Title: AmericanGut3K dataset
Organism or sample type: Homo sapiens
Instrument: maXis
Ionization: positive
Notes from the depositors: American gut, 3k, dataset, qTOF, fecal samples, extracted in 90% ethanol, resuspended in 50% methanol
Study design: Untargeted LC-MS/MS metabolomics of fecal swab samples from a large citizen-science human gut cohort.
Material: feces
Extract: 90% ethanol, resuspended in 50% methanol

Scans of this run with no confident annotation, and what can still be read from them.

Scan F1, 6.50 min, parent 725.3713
89.059 6 C4H9O2+
121.063 2 C6H10NaO+
131.069 2 C6H11O3+
133.087 7
134.093 2
145.103 3
147.079 2 C10H11O+
159.116 3 C12H15+
165.091 3 C10H13O2+
177.114 4
187.150 3
215.179 2 C16H23+
227.179 3 C17H23+
227.198 2
247.205 3 C17H27O+
283.239 3
291.231 3 C19H31O2+
425.267 6 C25H38NaO4+
426.268 3
485.281 8
545.309 8 C29H46NaO8+
603.348 5
604.359 3
605.325 8 C31H50NaO10+
606.335 5
661.416 3
662.407 2
663.374 3 C34H56NaO11+
664.372 3
665.350 23 C33H54NaO12+
666.350 6
721.446 3
722.505 18
723.395 13
723.510 8
725.372 100 precursor
Best ion formula, uncertain: C35H58NaO14+. This scan alone may not settle the call. (p = 0.79)

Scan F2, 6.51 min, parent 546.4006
87.044 3 C4H7O2+
89.059 25
95.087 3
121.064 11 C8H9O+
121.102 4
123.117 3 C9H15+
133.086 32
145.105 3
147.080 4 C10H11O+
147.117 9 C11H15+
149.094 5
165.089 9
177.113 13
189.164 8 C14H21+
209.118 5 C12H17O3+
221.137 8
231.211 20 C17H27+
232.214 6
247.205 15 C17H27O+
248.207 5
254.142 3
289.253 3
291.231 38 C19H31O2+
292.236 6
315.178 3 C16H27O6+
335.257 5
351.254 12
403.233 16 C20H35O8+
404.240 5
411.276 17
471.297 38
472.306 6
529.376 83
530.375 24
531.384 5
546.400 100 precursor
Best ion formula, uncertain: C29H56NO8+. (p = 0.89)

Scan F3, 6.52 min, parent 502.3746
85.097 4
89.058 21
97.961 3
119.085 3
121.065 19 C8H9O+
131.071 4 C6H11O3+
133.086 28
134.090 3
135.112 3
147.079 6
149.098 5
165.091 13 C10H13O2+
171.066 3
175.100 2
177.113 9
188.104 3
207.174 2
209.118 5
221.138 3
247.209 18
248.208 5
255.162 2
291.233 21
292.231 4
315.182 3
335.260 3
359.209 35
360.213 8
361.212 2
441.315 2
477.014 3
485.344 100 C27H49O7+
486.351 22
487.355 4
500.310 3
502.374 59 precursor
Likely formula C27H48O7 ([M+NH4]+, ion C27H52NO7+). (p = 0.86).
Ranked candidates for C27H48O7 [M+NH4]+: 0.13 CCCCCCC(C)(C)c1ccc(OCCOCCOCCOCCOCCOCCO)cc1; 0.12 CCCCCCCCCc1ccc(OCCOCCOCCOCCOCCOCCO)cc1; 0.75 none of these

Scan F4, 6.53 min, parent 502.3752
79.051 3
85.100 4 C6H13+
89.059 44
117.073 3
119.049 4
119.084 6
121.063 35
122.069 5
133.084 22
145.102 7
163.111 3
165.093 9
166.098 4
177.113 24
178.114 4
221.107 3
221.140 4
247.206 21 C17H27O+
248.205 3
253.148 3
271.155 3
291.236 16
292.235 6
301.282 3
359.207 45 C18H31O7+
360.209 8
385.291 3
442.349 3
454.254 3
469.219 3
485.347 100 C27H49O7+
486.352 33
487.349 4
499.325 8
500.334 3
502.373 55 precursor
Likely formula C27H48O7 ([M+NH4]+, ion C27H52NO7+). (p = 0.82).
Ranked candidates for C27H48O7 [M+NH4]+: 0.50 CCCCCCC(C)(C)c1ccc(OCCOCCOCCOCCOCCOCCO)cc1; 0.50 none of these

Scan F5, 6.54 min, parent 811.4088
87.044 2 C4H7O2+
89.058 3
121.100 3
131.068 2
133.086 4
149.132 2 C11H17+
161.134 2
171.116 2 C13H15+
187.148 2 C14H19+
309.261 3
451.280 3 C27H40NaO4+
452.281 2
511.299 7 C29H44NaO6+
512.292 2
569.336 2
571.324 10 C31H48NaO8+
572.333 3 C31H49NaO8+•
629.365 2
631.347 6 C33H52NaO10+
689.396 3 C31H61O16+
691.363 8
692.375 4
693.380 2
730.403 3
749.409 6 C38H62NaO13+
749.463 2
751.387 25 C37H60NaO14+
752.389 7
807.422 3
807.536 3
808.419 3
808.469 3
808.553 3
809.428 27
809.526 3
811.409 100 precursor
Best ion formula, uncertain: C39H64NaO16+. This scan alone may not settle the call. (p = 0.78)

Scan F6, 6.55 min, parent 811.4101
87.043 2 C4H7O2+
89.060 3 C4H9O2+
117.072 2
133.086 4
159.117 2 C12H15+
161.130 3
173.132 2 C13H17+
177.113 2
187.151 2
247.204 2 C17H27O+
309.259 2
391.261 2
451.283 5 C27H40NaO4+
509.317 2
511.303 9 C29H44NaO6+
571.325 8 C31H48NaO8+
572.325 3
629.358 2
631.346 6 C33H52NaO10+
632.356 2
689.396 2 C31H61O16+
691.369 6
692.360 3
749.405 5 C38H62NaO13+
749.460 2
750.403 2
751.387 22 C37H60NaO14+
752.391 8
753.409 2
807.410 3
807.546 3
808.469 3
808.545 3
809.435 22
809.523 4
811.409 100 precursor
Best ion formula, uncertain: C39H64NaO16+. This scan alone may not settle the call. (p = 0.78)

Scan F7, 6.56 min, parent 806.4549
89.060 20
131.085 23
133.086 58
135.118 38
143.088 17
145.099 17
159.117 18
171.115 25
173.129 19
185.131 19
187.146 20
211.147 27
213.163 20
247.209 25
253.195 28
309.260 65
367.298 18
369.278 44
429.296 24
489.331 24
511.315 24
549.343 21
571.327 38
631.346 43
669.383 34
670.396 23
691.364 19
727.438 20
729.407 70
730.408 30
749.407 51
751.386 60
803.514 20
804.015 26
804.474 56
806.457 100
Best ion formula, uncertain: C39H68NO16+. This scan alone may not settle the call.

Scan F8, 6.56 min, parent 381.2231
80.948 3
81.068 5
95.086 8 C7H11+
109.099 9
110.102 6
114.095 4
116.995 3
123.119 3
124.118 2
149.132 3 C11H17+
179.178 15
180.181 3
187.149 2
202.112 2
203.983 2
205.191 2
219.210 5 C16H27+
245.223 6
260.208 2
299.198 3
301.235 4 C17H33O4+
319.227 3
321.202 16 C17H30NaO4+
321.259 4
336.275 3
339.168 3
345.233 2
357.228 3 C19H33O6+
359.401 3
363.300 2
365.274 3
379.244 11
379.330 2
381.226 100 precursor
Likely formula C19H34O6 ([M+Na]+, ion C19H34NaO6+). This scan alone may not settle the call. (p = 0.80)

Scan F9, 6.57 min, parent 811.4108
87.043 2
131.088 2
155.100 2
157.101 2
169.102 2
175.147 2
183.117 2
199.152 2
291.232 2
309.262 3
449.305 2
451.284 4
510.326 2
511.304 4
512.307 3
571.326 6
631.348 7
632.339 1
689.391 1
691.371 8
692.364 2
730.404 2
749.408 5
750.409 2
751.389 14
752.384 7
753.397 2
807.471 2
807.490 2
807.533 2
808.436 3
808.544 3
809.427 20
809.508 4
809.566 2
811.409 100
Best ion formula, uncertain: C39H64NaO16+. This scan alone may not settle the call.

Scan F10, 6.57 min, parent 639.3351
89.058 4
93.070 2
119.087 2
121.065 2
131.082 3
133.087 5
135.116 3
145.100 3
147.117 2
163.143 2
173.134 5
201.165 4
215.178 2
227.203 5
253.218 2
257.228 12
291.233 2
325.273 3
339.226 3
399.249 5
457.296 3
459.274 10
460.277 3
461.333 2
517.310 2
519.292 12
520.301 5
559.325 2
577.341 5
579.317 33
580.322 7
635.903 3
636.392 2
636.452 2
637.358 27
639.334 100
Best ion formula, uncertain: C31H52NaO12+. This scan alone may not settle the call.

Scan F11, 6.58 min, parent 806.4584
87.043 23 C4H7O2+
89.060 28 C4H9O2+
121.102 29 C9H13+
131.084 32 C10H11+
133.087 29
133.101 27
159.118 35
171.117 25 C13H15+
185.131 35 C14H17+
186.138 23
199.146 24
227.178 22 C17H23+
239.180 21 C18H23+
241.215 24 C15H29O2+
247.205 23 C17H27O+
291.237 21
309.257 45 C23H33+
310.257 36
367.303 29
369.284 35
451.282 38
489.326 26
511.308 48 C24H47O11+
571.328 66 C26H51O13+
609.372 32
631.341 43
669.388 23
691.359 22 C36H53NO12+•
729.400 46 C37H61O14+
730.408 32 C37H62O14+•
749.407 23
751.387 100
803.034 25
803.550 22
804.477 25
806.455 91 precursor
Best ion formula, uncertain: C39H68NO16+. This scan alone may not settle the call. (p = 0.71)

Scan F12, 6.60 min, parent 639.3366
89.058 3
117.070 1 C9H9+
119.084 3
123.117 1 C9H15+
131.085 2 C10H11+
133.084 2
135.115 2
145.098 2
161.134 3
165.096 1
173.132 1 C13H17+
187.146 2
221.137 1 C10H21O5+
227.204 2
247.205 2 C17H27O+
257.227 3 C19H29+
258.232 2
317.240 2
399.251 4 C23H36NaO4+
400.254 1
457.286 2
458.304 2 C28H42O5+•
459.274 9 C25H40NaO6+
460.275 2
461.330 2
517.310 2 C28H46NaO7+
519.297 12 C29H43O8+
520.298 4
559.339 2
577.336 4 C30H50NaO9+
579.313 14 C29H48NaO10+
580.324 6
633.426 2
635.896 2
637.356 14
639.338 100 precursor
Best ion formula, uncertain: C31H52NaO12+. This scan alone may not settle the call. (p = 0.75)

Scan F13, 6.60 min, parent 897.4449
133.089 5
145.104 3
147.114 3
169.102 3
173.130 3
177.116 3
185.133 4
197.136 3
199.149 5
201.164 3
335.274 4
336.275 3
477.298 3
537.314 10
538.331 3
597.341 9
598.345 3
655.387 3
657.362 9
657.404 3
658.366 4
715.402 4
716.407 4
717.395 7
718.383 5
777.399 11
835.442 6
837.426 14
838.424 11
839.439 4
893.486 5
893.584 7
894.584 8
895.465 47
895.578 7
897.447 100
Best ion formula, uncertain: C43H70NaO18+. This scan alone may not settle the call.

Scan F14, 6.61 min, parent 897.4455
117.068 2
131.086 4 C10H11+
133.099 2
159.114 2
169.103 1
171.118 2
173.130 2
186.136 2
197.129 2
291.228 2 C17H32NaO2+
335.271 2
353.286 2
477.299 3
535.333 2
537.328 5 C26H49O11+
595.349 2 C32H51O10+
597.344 8
655.394 2
657.361 7 C35H54NaO10+
658.358 3
717.386 6
775.418 3 C40H64NaO13+
776.427 2
777.404 7
778.414 4
835.440 3 C42H68NaO15+
837.421 12 C41H66NaO16+
838.429 4
839.449 2
893.489 3
893.571 6
894.463 5
894.571 2
895.464 36
895.597 4
897.446 100 precursor
Best ion formula, uncertain: C43H70NaO18+. This scan alone may not settle the call. (p = 0.71)

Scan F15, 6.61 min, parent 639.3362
81.070 3 C6H9+
89.061 2
123.116 5 C9H15+
133.086 3
139.114 2
145.102 3 C11H13+
147.117 4 C11H15+
159.117 2 C12H15+
161.132 2 C12H17+
173.131 2
175.148 4 C13H19+
177.113 5 C8H17O4+
189.165 2 C14H21+
201.167 2
253.216 2 C16H29O2+
257.224 5
339.232 5 C23H31O2+
397.268 2
399.255 6
457.291 2 C26H42NaO5+
459.274 10
460.282 3
517.314 3
519.297 10 C29H43O8+
520.300 7
559.333 2
577.328 5
578.330 3
579.317 25 C31H47O10+
580.321 9
581.327 3
607.346 2
636.353 2
636.384 2
637.353 15
639.335 100 precursor
Best ion formula, uncertain: C31H52NaO12+. This scan alone may not settle the call. (p = 0.75)

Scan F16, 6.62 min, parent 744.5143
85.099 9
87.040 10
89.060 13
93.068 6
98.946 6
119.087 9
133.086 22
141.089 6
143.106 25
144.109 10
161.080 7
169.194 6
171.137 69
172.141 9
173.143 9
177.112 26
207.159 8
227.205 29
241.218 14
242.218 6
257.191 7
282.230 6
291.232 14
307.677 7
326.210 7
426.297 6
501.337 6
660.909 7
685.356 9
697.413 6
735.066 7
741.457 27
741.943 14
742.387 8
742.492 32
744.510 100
Best ion formula, uncertain: C36H74NO14+. This scan alone may not settle the call.
